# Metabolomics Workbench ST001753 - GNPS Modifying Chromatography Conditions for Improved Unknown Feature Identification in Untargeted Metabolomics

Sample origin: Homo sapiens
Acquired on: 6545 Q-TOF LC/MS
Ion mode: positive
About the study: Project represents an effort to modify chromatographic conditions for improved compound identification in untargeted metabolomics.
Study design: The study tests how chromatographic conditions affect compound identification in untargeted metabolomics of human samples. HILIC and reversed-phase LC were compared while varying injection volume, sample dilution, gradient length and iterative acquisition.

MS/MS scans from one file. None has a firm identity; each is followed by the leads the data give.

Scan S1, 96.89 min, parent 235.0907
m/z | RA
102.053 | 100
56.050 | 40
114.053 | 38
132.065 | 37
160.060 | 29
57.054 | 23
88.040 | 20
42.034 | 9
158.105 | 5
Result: Ion formula C8H15N2O6+; adduct and structure open.

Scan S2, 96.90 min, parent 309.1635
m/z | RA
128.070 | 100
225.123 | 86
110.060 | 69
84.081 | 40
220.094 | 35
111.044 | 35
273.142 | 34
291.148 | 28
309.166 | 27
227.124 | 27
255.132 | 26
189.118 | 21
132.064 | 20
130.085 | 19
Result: Tentatively fructosyl-lysine, NC(CCCCNCC(=O)C(O)C(O)C(O)CO)C(=O)O (C12H24N2O7, [M+H]+).
Annotated peaks: 309.166 precursor | 273.142 C12H21N2O5+ (loss of 2 H2O) | 255.132 C12H19N2O4+ (loss of 3 H2O) | 225.123 C11H17N2O3+ (loss of CH8O4) | 132.064 C5H10NO3+ | 130.085 C6H12NO2+ | 128.070 C6H10NO2+ | 111.044 C6H7O2+ | 110.060 C6H8NO+ | 84.081 C5H10N+
Chance of each structure for C12H24N2O7 [M+H]+: fructosyl-lysine, NC(CCCCNCC(=O)C(O)C(O)C(O)CO)C(=O)O 58% | not listed 42%

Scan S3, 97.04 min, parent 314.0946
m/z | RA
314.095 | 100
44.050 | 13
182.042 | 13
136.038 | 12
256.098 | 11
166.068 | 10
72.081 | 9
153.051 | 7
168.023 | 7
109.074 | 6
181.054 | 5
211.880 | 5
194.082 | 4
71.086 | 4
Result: Fragments with one fitting formula: 72.081 C4H10N+, 71.086 C5H11+, 44.050 C2H6N+.

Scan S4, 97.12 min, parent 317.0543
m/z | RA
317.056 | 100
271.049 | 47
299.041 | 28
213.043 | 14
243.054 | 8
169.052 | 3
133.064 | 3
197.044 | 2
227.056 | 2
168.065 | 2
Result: Candidate ion formulas, none certain: C12H14ClN2O6+ (82% of fragment height). Losses from the precursor: CH2O2 to 271.049, C2H2O3 to 243.054.

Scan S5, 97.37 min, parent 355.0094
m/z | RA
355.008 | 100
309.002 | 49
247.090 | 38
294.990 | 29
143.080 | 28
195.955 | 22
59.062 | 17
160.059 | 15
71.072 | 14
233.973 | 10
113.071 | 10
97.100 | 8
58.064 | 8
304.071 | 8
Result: Losses from the precursor: C2H4O2 to 294.990. Fragments with one fitting formula: 113.071 C5H9N2O+, 97.100 C7H13+, 59.062 C2H7N2+, 58.064 C3H8N+.

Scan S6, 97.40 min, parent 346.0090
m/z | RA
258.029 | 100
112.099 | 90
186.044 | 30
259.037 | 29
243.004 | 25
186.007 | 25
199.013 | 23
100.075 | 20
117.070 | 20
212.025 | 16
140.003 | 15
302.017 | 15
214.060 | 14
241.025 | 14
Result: No annotation.

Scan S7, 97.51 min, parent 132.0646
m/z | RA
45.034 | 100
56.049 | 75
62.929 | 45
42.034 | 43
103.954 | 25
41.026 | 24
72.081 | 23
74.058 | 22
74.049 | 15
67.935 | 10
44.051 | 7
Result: Likely formula C5H9NO3 ([M+H]+, ion C5H10NO3+).
Annotated peaks: 56.049 C3H6N+ (loss of C2H4O3) | 45.034 C2H5O+ (loss of C3H5NO2) | 42.034 C2H4N+ (loss of C3H6O3)
Chance of each structure for C5H9NO3 [M+H]+: 3-(2-hydroxyethyl)-1,3-oxazolidin-5-one, O=C1CN(CCO)CO1 11% | 2-(1,3-oxazolidin-3-yl)acetic acid, O=C(O)CN1CCOC1 10% | not listed 79%

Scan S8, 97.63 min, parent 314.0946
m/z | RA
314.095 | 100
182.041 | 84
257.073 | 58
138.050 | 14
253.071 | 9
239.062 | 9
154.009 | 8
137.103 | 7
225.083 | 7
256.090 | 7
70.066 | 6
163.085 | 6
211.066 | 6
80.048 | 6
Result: Tentatively NC(=O)CN(CCN(CC(=O)O)CC(=O)O)CC(=O)O (C10H17N3O7, [M+Na]+). Likely class: Carboxylic acids and derivatives.
Annotated peaks: 314.095 precursor | 257.073 C8H14N2NaO6+ (loss of C2H3NO) | 256.090 C8H15N3NaO5+ (loss of C2H2O2) | 239.062 C8H12N2NaO5+ (loss of C2H5NO2) | 225.083 C8H14N2NaO4+ (loss of C2H3NO3) | 70.066 C4H8N+
Chance of each structure for C10H17N3O7 [M+Na]+: NC(=O)CN(CCN(CC(=O)O)CC(=O)O)CC(=O)O 52% | O=C(O)CNC(=O)CNCCN(CC(=O)O)CC(=O)O (in silico) 4% | not listed 44%

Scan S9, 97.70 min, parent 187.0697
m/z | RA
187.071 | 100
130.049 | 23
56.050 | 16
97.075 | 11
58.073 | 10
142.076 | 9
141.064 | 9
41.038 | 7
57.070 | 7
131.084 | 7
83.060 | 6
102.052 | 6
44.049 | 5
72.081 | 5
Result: Best ion formula, uncertain: C7H11N2O4+.
Annotated peaks: 187.071 precursor | 141.064 C6H9N2O2+ (loss of CH2O2) | 130.049 C5H8NO3+ (loss of C2H3NO) | 97.075 C5H9N2+ (loss of C2H2O4) | 83.060 C4H7N2+ | 72.081 C4H10N+ | 57.070 C4H9+ | 56.050 C3H6N+ | 44.049 C2H6N+ | 41.038 C3H5+

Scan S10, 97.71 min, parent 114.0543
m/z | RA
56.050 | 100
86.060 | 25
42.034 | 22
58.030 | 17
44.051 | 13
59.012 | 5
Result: Likely formula C5H7NO2 ([M+H]+, ion C5H8NO2+).
Annotated peaks: 86.060 C4H8NO+ (loss of CO) | 59.012 C2H3O2+ (loss of C3H5N) | 58.030 C2H4NO+ (loss of C3H4O) | 56.050 C3H6N+ (loss of C2H2O2) | 44.051 C2H6N+ (loss of C3H2O2) | 42.034 C2H4N+ (loss of C3H4O2)
Chance of each structure for C5H7NO2 [M+H]+: N-Methylsuccinimide, CN1C(=O)CCC1=O 34% | 2-ethylidene-1,3-oxazolidin-4-one, CC=C1NC(=O)CO1 3% | not listed 63%

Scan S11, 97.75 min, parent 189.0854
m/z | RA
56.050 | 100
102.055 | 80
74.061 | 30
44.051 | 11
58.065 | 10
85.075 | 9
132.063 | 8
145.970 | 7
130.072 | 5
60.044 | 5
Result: Likely formula C7H12N2O4 ([M+H]+, ion C7H13N2O4+). Likely class: Carboxylic acids and derivatives.
Annotated peaks: 102.055 C4H8NO2+ (loss of C3H5NO2) | 85.075 C4H9N2+ | 74.061 C3H8NO+ | 60.044 C2H6NO+ | 58.065 C3H8N+ | 56.050 C3H6N+ | 44.051 C2H6N+
Chance of each structure for C7H12N2O4 [M+H]+: 2-[3-(carboxymethyl)imidazolidin-1-yl]acetic acid, O=C(O)CN1CCN(CC(=O)O)C1 28% | not listed 72%

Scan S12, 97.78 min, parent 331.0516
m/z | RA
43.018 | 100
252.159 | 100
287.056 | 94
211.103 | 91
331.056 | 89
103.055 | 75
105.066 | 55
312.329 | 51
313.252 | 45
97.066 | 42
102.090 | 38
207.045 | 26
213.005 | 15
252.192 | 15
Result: Ion formula C10H16KN2O8+; adduct and structure open. Another ion of the same compound would help confirm this.

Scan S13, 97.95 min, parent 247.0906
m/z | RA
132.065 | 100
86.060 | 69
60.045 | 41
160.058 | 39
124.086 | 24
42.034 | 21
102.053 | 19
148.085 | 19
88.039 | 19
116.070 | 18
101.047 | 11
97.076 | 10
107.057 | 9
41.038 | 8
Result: Likely formula C9H14N2O6 ([M+H]+, ion C9H15N2O6+). Likely class: Carboxylic acids and derivatives.
Annotated peaks: 132.065 C5H10NO3+ | 116.070 C5H10NO2+ | 102.053 C4H8NO2+ | 97.076 C5H9N2+ | 88.039 C3H6NO2+ | 86.060 C4H8NO+ | 60.045 C2H6NO+ | 42.034 C2H4N+ | 41.038 C3H5+
Chance of each structure: O=C(O)CN(CO)CCN(CC(=O)O)CC(=O)O as [M+H-H2O]+ 17% | O=C(O)CN(CCN1COC(=O)C1)CC(=O)O as [M+H]+ (in silico) 11% | C=[N+](CCN(CC(=O)O)CC(=O)O)CC(=O)O as [M]+ 4% | not listed 68%

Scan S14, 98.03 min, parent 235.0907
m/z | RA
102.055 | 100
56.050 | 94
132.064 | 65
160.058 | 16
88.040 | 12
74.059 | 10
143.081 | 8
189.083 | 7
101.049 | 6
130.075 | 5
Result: Tentatively Ethylenediaminetriacetic acid, O=C(O)CNCCN(CC(=O)O)CC(=O)O (C8H14N2O6, [M+H]+). Likely class: Carboxylic acids and derivatives.
Annotated peaks: 143.081 C6H11N2O2+ (loss of C2H4O4) | 132.064 C5H10NO3+ | 102.055 C4H8NO2+ | 88.040 C3H6NO2+ | 74.059 C3H8NO+ | 56.050 C3H6N+
Chance of each structure for C8H14N2O6 [M+H]+: Ethylenediaminetriacetic acid, O=C(O)CNCCN(CC(=O)O)CC(=O)O 70% | not listed 30%

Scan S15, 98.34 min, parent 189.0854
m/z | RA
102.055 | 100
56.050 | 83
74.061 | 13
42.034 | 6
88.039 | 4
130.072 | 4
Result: Likely formula C7H12N2O4 ([M+H]+, ion C7H13N2O4+). Likely class: Carboxylic acids and derivatives.
Annotated peaks: 102.055 C4H8NO2+ (loss of C3H5NO2) | 88.039 C3H6NO2+ | 74.061 C3H8NO+ | 56.050 C3H6N+ | 42.034 C2H4N+
Chance of each structure for C7H12N2O4 [M+H]+: 2-[3-(carboxymethyl)imidazolidin-1-yl]acetic acid, O=C(O)CN1CCN(CC(=O)O)C1 28% | not listed 72%

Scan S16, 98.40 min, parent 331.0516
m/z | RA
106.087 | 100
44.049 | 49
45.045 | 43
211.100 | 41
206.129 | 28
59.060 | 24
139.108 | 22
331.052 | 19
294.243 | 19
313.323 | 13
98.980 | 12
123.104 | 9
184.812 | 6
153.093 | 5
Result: [M+K]+ of C10H16N2O8, probably EDTA, O=C(O)CN(CCN(CC(=O)O)CC(=O)O)CC(=O)O. Likely class: Carboxylic acids and derivatives. Another ion of the same compound would help confirm this.
Annotated peaks: 331.052 precursor | 106.087 C4H12NO2+ | 59.060 C2H7N2+ | 44.049 C2H6N+

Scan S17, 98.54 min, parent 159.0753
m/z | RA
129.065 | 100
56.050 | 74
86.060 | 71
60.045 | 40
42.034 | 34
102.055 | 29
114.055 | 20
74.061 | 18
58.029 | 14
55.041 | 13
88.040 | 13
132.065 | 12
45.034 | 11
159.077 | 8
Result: Likely formula C6H10N2O3 ([M+H]+, ion C6H11N2O3+).
Annotated peaks: 159.077 precursor | 132.065 C5H10NO3+ (loss of HCN) | 129.065 C5H9N2O2+ (loss of CH2O) | 114.055 C5H8NO2+ (loss of CH3NO) | 102.055 C4H8NO2+ (loss of C2H3NO) | 88.040 C3H6NO2+ (loss of C3H5NO) | 86.060 C4H8NO+ (loss of C2H3NO2) | 74.061 C3H8NO+ (loss of C3H3NO2) | 60.045 C2H6NO+ (loss of C4H5NO2) | 58.029 C2H4NO+ | 56.050 C3H6N+ | 45.034 C2H5O+ | 42.034 C2H4N+

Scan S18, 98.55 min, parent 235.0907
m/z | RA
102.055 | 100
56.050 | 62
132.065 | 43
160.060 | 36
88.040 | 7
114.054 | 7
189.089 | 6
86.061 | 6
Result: [M+H]+ of C8H14N2O6, probably Ethylenediaminetriacetic acid, O=C(O)CNCCN(CC(=O)O)CC(=O)O.
Annotated peaks: 160.060 C6H10NO4+ (loss of C2H5NO2) | 132.065 C5H10NO3+ | 114.054 C5H8NO2+ | 102.055 C4H8NO2+ | 88.040 C3H6NO2+ | 86.061 C4H8NO+ | 56.050 C3H6N+
Chance of each structure for C8H14N2O6 [M+H]+: Ethylenediaminetriacetic acid, O=C(O)CNCCN(CC(=O)O)CC(=O)O 70% | not listed 30%

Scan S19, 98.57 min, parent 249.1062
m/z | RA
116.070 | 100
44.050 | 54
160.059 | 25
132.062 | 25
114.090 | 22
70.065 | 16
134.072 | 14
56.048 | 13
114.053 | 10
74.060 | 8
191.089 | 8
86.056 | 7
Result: Tentatively 2-[2-[bis(carboxymethyl)amino]ethyl-methylamino]acetic acid, CN(CCN(CC(=O)O)CC(=O)O)CC(=O)O (C9H16N2O6, [M+H]+). Likely class: Carboxylic acids and derivatives.
Annotated peaks: 160.059 C6H10NO4+ (loss of C3H7NO2) | 116.070 C5H10NO2+ | 114.090 C6H12NO+ | 114.053 C5H8NO2+ | 74.060 C3H8NO+ | 70.065 C4H8N+ | 56.048 C3H6N+ | 44.050 C2H6N+
Chance of each structure for C9H16N2O6 [M+H]+: 2-[2-[bis(carboxymethyl)amino]ethyl-methylamino]acetic acid, CN(CCN(CC(=O)O)CC(=O)O)CC(=O)O 64% | CC(NCCN(CC(=O)O)CC(=O)O)C(=O)O (in silico) 3% | not listed 33%

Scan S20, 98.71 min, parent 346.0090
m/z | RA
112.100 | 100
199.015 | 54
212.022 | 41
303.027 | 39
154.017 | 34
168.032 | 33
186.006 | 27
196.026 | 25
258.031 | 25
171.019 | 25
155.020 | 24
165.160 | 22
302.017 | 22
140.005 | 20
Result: No confident match or formula.

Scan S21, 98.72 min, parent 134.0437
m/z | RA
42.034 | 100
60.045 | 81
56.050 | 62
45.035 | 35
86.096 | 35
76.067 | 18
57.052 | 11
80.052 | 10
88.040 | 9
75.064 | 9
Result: [M+H]+ of C4H7NO4, probably Iminodiacetic acid, O=C(O)CNCC(=O)O. Likely class: Carboxylic acids and derivatives.
Annotated peaks: 88.040 C3H6NO2+ (loss of CH2O2) | 60.045 C2H6NO+ (loss of C2H2O3) | 56.050 C3H6N+ (loss of CH2O4) | 45.035 C2H5O+ (loss of C2H3NO3) | 42.034 C2H4N+ (loss of C2H4O4)
Chance of each structure for C4H7NO4 [M+H]+: Iminodiacetic acid, O=C(O)CNCC(=O)O 73% | not listed 27%

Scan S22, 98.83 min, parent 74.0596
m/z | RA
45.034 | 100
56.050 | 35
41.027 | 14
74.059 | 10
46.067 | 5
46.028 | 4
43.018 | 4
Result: Likely formula C3H7NO ([M+H]+, ion C3H8NO+).
Annotated peaks: 74.059 precursor | 56.050 C3H6N+ (loss of H2O) | 46.067 C2H8N+ (loss of CO) | 46.028 CH4NO+ (loss of C2H4) | 45.034 C2H5O+ (loss of CH3N) | 43.018 C2H3O+ (loss of CH5N)

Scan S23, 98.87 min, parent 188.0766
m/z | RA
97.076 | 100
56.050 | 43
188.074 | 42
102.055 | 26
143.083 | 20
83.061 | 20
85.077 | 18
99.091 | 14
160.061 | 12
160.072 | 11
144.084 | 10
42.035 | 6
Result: Fragments with one fitting formula: 56.050 C3H6N+, 42.035 C2H4N+.

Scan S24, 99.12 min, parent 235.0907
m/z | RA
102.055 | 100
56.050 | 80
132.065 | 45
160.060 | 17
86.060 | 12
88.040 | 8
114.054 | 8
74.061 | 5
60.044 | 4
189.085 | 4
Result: [M+H]+ of C8H14N2O6, probably Ethylenediaminetriacetic acid, O=C(O)CNCCN(CC(=O)O)CC(=O)O. Likely class: Carboxylic acids and derivatives.
Annotated peaks: 160.060 C6H10NO4+ (loss of C2H5NO2) | 132.065 C5H10NO3+ | 114.054 C5H8NO2+ | 102.055 C4H8NO2+ | 88.040 C3H6NO2+ | 86.060 C4H8NO+ | 74.061 C3H8NO+ | 60.044 C2H6NO+ | 56.050 C3H6N+
Chance of each structure for C8H14N2O6 [M+H]+: Ethylenediaminetriacetic acid, O=C(O)CNCCN(CC(=O)O)CC(=O)O 70% | not listed 30%

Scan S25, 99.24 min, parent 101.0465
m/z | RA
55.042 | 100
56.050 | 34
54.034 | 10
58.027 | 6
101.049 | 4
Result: Losses from the precursor: CH2O2 to 55.042. Fragments with one fitting formula: 58.027 C2H4NO+, 56.050 C3H6N+, 54.034 C3H4N+.

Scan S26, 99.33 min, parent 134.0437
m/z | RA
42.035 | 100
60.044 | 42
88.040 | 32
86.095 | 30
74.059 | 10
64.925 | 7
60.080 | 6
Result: [M+H]+ of C4H7NO4, probably Iminodiacetic acid, O=C(O)CNCC(=O)O. Likely class: Carboxylic acids and derivatives.
Annotated peaks: 88.040 C3H6NO2+ (loss of CH2O2) | 60.044 C2H6NO+ (loss of C2H2O3) | 42.035 C2H4N+ (loss of C2H4O4)
Chance of each structure for C4H7NO4 [M+H]+: Iminodiacetic acid, O=C(O)CNCC(=O)O 74% | not listed 26%

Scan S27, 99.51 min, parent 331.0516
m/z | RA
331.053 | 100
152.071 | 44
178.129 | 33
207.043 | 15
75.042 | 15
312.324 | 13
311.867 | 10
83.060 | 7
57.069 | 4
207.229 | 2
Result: Ion formula C10H16KN2O8+; adduct and structure open. Another ion of the same compound would help confirm this.

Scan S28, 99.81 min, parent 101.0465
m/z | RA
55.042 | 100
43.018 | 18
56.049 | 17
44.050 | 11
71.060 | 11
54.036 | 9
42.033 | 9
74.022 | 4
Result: Losses from the precursor: CH2O2 to 55.042. Fragments with one fitting formula: 56.049 C3H6N+, 44.050 C2H6N+, 43.018 C2H3O+, 42.033 C2H4N+.

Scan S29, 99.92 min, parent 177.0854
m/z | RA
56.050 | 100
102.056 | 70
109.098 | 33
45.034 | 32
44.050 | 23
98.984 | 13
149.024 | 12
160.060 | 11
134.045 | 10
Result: Likely formula C6H12N2O4 ([M+H]+, ion C6H13N2O4+). Likely class: Carboxylic acids and derivatives.
Annotated peaks: 160.060 C6H10NO4+ (loss of NH3) | 134.045 C4H8NO4+ (loss of C2H5N) | 102.056 C4H8NO2+ (loss of C2H5NO2) | 56.050 C3H6N+ | 45.034 C2H5O+ | 44.050 C2H6N+
Chance of each structure for C6H12N2O4 [M+H]+: Ethylenediaminediacetic acid, O=C(O)CNCCNCC(=O)O 34% | not listed 66%
